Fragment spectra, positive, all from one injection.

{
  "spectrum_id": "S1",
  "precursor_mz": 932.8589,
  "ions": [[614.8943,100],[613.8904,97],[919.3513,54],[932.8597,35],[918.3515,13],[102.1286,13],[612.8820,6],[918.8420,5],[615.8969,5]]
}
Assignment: Composition C59H114NO6+; not identified further. This scan alone may not settle the call. Much of the strong signal is not assigned to this ion. Retention time: 10.4 min.

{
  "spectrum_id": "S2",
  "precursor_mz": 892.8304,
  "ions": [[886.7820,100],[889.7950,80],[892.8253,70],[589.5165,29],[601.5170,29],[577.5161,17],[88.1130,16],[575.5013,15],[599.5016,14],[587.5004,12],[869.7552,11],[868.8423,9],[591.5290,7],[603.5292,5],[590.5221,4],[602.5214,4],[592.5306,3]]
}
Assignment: Tentative composition C56H110NO6+. This scan alone may not settle the call. Much of the strong signal is not assigned to this ion. Retention time: 10.4 min.

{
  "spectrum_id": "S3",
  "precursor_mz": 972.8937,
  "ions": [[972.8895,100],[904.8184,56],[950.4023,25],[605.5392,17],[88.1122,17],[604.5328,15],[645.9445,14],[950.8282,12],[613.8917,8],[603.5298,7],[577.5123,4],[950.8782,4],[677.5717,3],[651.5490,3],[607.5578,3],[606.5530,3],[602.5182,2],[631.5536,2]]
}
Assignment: Tentative composition C62H118NO6+. This scan alone may not settle the call. Confidence 0.77. Retention time: 10.7 min.
Peaks: 972.8895 = C62H118NO6+ (precursor); 904.8184 = C61H108O4+•; 677.5717 = C42H77O6+; 605.5392 = C38H71NO4+•; 604.5328 = C38H70NO4+; 603.5298 = C39H71O4+

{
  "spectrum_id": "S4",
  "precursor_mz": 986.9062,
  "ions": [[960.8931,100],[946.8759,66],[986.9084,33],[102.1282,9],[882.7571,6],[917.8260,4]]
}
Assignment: Composition C63H120NO6+; not identified further. This scan alone may not settle the call. Confidence 0.90. Retention time: 10.7 min.
Peaks: 986.9084 = C63H120NO6+ (precursor); 960.8931 = C61H118NO6+ (loss of C2H2); 946.8759 = C60H116NO6+ (loss of C3H4)

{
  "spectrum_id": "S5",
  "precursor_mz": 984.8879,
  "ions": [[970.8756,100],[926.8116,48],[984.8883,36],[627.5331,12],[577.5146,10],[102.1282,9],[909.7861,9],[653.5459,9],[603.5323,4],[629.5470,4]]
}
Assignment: Tentative composition C63H118NO6+. This scan alone may not settle the call. Confidence 0.75. Retention time: 10.6 min.
Peaks: 984.8883 = C63H118NO6+ (precursor); 970.8756 = C62H116NO6+ (loss of CH2); 926.8116 = C59H108NO6+ (loss of C4H10); 627.5331 = C41H71O4+; 603.5323 = C39H71O4+; 577.5146 = C37H69O4+

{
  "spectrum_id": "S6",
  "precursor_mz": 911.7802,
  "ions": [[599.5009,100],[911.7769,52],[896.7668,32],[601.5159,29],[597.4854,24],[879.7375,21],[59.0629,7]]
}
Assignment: Tentative composition C57H103N2O6+. Another ion of the same compound would help confirm this. Confidence 0.83. Retention time: 10.1 min.

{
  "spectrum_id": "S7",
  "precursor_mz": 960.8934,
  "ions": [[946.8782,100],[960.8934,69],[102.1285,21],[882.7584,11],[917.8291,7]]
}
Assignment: Tentative composition C61H118NO6+. Confidence 0.80. Retention time: 10.7 min.
Peaks: 960.8934 = C61H118NO6+ (precursor); 946.8782 = C60H116NO6+ (loss of CH2)

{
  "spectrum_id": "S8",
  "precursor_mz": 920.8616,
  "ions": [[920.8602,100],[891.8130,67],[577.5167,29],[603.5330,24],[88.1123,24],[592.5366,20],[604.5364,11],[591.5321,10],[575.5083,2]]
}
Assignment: Tentative composition C58H114NO6+. Retention time: 10.7 min.

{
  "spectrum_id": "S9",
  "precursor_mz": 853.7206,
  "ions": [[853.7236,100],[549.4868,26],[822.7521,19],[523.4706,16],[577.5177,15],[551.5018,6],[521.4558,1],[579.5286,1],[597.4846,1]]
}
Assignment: Tentative composition C53H98NaO6+. Retention time: 10.4 min.

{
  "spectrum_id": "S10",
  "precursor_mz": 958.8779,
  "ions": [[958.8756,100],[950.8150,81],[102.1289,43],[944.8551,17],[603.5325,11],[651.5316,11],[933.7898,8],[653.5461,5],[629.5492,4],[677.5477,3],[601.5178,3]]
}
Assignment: Tentative composition C61H116NO6+. Retention time: 10.5 min.

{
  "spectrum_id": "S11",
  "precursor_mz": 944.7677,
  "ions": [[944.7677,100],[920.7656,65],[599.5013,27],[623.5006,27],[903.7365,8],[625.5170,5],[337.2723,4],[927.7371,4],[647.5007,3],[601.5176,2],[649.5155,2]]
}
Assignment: Composition C61H102NO6+; not identified further. Retention time: 10.0 min.

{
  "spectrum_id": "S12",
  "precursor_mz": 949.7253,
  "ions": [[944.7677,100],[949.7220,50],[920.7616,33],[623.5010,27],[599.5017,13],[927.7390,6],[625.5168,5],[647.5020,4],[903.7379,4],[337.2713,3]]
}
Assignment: Composition C61H98NaO6+; not identified further. Another ion of the same compound would help confirm this. Much of the strong signal is not assigned to this ion. Retention time: 10.0 min.

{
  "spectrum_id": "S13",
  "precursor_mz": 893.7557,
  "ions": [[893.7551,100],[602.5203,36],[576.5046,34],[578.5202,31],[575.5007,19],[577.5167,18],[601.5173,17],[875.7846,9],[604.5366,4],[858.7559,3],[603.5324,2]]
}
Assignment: Tentative composition C56H102NaO6+. Retention time: 10.6 min.

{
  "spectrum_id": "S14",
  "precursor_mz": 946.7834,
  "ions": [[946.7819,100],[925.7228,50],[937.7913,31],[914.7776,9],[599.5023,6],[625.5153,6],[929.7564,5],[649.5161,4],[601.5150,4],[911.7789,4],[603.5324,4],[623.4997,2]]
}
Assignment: Composition C61H104NO6+; not identified further. Retention time: 10.1 min.

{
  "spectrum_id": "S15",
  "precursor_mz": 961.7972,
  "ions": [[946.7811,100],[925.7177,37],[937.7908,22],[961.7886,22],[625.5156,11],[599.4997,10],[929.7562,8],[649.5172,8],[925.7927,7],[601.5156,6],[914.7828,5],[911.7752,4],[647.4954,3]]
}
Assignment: Tentative composition C61H105N2O6+. Another ion of the same compound would help confirm this. Retention time: 10.1 min.

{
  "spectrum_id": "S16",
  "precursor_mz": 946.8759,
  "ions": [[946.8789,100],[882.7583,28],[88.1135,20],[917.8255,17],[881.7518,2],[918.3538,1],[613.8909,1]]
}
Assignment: Tentative composition C60H116NO6+. This scan alone may not settle the call. Retention time: 10.7 min.

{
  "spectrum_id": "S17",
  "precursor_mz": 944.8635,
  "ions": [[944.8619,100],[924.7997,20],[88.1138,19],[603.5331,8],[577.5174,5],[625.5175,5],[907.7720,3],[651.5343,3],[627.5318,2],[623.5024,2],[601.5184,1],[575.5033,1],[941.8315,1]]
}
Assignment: Composition C60H114NO6+; not identified further. Retention time: 10.5 min.

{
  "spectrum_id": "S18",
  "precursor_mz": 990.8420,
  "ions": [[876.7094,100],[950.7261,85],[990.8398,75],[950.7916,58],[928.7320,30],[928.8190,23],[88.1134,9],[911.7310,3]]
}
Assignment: Tentative composition C64H112NO6+. This scan alone may not settle the call. Retention time: 10.1 min.

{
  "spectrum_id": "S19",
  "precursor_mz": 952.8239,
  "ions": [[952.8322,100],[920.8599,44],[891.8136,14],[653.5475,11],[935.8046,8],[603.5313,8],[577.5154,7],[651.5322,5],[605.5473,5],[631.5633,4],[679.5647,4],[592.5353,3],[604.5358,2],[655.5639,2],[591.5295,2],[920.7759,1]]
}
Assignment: Composition C61H110NO6+; not identified further. Confidence 0.99. Retention time: 10.7 min.
Peaks: 952.8322 = C61H110NO6+ (precursor); 935.8046 = C61H107O6+ (loss of NH3); 891.8136 = C60H107O4+ (loss of CH3NO2); 679.5647 = C45H75O4+; 653.5475 = C43H73O4+; 651.5322 = C43H71O4+; 631.5633 = C41H75O4+; 605.5473 = C39H73O4+; 603.5313 = C39H71O4+; 577.5154 = C37H69O4+

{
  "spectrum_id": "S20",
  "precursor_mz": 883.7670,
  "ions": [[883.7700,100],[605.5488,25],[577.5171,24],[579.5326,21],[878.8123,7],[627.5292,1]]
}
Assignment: Tentative composition C55H104NaO6+. Retention time: 10.9 min.

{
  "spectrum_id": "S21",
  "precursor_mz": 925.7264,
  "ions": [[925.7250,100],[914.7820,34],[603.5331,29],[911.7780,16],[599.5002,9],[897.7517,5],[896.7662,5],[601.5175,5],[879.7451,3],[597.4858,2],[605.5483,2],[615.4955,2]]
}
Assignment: Tentative composition C59H98NaO6+. This scan alone may not settle the call. Retention time: 10.1 min.

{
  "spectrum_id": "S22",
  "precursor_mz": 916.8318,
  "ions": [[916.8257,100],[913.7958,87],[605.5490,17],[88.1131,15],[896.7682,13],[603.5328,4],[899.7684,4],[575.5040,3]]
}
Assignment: Tentative composition C58H110NO6+. Retention time: 10.3 min.

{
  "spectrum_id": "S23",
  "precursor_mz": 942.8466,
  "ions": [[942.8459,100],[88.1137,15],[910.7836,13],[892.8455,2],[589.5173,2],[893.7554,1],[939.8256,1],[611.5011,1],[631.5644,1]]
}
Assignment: Tentative composition C60H112NO6+. Retention time: 10.3 min.

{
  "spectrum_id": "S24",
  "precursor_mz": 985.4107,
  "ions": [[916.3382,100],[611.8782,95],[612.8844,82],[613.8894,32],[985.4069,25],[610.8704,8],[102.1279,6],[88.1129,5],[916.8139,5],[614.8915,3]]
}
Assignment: By mass alone: 102.1279 C6H16N+, 88.1129 C5H14N+. Retention time: 10.5 min.

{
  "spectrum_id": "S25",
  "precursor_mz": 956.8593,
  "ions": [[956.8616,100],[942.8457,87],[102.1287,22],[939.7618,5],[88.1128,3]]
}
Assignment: Tentative composition C61H114NO6+. This scan alone may not settle the call. Confidence 0.76. Retention time: 10.3 min.
Peaks: 956.8616 = C61H114NO6+ (precursor); 942.8457 = C60H112NO6+ (loss of CH2)

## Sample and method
Organism: Homo sapiens
Material: plasma
Title: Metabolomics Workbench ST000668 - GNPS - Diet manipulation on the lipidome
